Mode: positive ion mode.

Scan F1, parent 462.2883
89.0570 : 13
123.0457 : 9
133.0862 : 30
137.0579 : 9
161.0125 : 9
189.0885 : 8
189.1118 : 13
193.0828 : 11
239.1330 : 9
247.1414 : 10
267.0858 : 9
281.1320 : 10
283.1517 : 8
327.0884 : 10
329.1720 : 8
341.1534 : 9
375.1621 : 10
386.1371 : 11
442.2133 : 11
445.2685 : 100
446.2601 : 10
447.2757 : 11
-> Best ion formula, uncertain: C19H44NO11+. This scan alone may not settle the call. Retention time: 2.3 min.
